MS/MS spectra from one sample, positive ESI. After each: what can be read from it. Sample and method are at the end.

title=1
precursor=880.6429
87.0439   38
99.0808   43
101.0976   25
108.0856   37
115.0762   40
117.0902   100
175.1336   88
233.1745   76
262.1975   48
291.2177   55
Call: Fragments with one fitting formula: 99.0808 C6H11O+, 87.0439 C4H7O2+. RT 9.3 min.

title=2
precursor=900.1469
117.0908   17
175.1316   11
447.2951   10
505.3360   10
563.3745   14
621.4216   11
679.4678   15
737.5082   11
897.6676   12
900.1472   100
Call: Fragments with one fitting formula: 117.0908 C6H13O2+. RT 9.3 min.

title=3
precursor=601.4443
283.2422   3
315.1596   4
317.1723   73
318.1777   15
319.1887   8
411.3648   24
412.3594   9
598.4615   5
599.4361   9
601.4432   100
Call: Best ion formula, uncertain: C37H61O6+. A better scan would help confirm this. RT 9.2 min.

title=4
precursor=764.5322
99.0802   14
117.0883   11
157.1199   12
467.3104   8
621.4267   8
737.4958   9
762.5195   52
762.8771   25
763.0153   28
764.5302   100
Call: Fragments with one fitting formula: 99.0802 C6H11O+. RT 9.2 min.

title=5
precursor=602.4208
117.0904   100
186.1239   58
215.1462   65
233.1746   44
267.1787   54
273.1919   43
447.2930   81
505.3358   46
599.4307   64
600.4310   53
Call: Not annotated. RT 9.3 min.

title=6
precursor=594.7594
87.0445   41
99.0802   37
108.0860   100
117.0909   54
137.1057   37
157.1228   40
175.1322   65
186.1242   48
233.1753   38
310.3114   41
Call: Fragments with one fitting formula: 117.0909 C6H13O2+, 99.0802 C6H11O+, 87.0445 C4H7O2+. RT 9.3 min.

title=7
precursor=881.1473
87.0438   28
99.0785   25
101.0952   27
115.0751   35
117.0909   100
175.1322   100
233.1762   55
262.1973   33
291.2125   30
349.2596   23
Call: Fragments with one fitting formula: 117.0909 C6H13O2+, 115.0751 C6H11O2+, 87.0438 C4H7O2+. RT 9.3 min.

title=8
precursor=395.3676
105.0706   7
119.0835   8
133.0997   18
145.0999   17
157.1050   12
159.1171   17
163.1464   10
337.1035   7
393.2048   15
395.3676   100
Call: Best ion formula, uncertain: C29H47+. A better scan would help confirm this. RT 9.3 min.

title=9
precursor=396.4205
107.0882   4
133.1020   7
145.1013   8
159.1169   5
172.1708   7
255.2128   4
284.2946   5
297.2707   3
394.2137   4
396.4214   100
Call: Best ion formula, uncertain: C26H54NO+. A better scan would help confirm this. RT 9.4 min.

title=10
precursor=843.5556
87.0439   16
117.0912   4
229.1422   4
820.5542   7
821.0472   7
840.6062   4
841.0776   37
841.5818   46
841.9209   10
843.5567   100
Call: Fragments with one fitting formula: 117.0912 C6H13O2+, 87.0439 C4H7O2+. RT 9.2 min.

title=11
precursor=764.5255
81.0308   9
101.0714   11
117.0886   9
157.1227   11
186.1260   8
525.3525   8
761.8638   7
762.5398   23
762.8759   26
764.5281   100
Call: Fragments with one fitting formula: 157.1227 C9H17O2+, 101.0714 C4H9N2O+. RT 9.2 min.

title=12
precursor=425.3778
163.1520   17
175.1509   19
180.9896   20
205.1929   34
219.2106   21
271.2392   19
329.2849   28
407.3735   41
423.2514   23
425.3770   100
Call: Ion formula C30H49O+; adduct and structure open. RT 9.2 min.

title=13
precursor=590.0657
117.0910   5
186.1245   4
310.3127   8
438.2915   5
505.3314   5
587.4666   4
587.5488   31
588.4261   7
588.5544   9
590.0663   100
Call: Likely inorganic or metal-containing ion. A better scan would help confirm this. Estimated probability 0.78. RT 9.2 min.

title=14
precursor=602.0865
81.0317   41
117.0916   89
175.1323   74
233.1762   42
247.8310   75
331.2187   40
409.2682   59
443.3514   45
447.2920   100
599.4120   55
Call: No confident match or formula. RT 9.3 min.

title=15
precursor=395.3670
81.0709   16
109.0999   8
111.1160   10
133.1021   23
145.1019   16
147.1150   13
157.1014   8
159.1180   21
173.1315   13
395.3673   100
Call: Best ion formula, uncertain: C29H47+. A better scan would help confirm this. RT 9.3 min.

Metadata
Organism: Homo sapiens
Mass spectrometer: maXis
Preparation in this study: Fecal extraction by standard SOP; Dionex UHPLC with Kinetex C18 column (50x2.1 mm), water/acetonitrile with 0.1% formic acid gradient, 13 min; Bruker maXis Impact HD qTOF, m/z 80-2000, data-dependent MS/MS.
Material: feces
Data set: Danone fermentation study
Keywords: fecal, fermentation, fermented foods
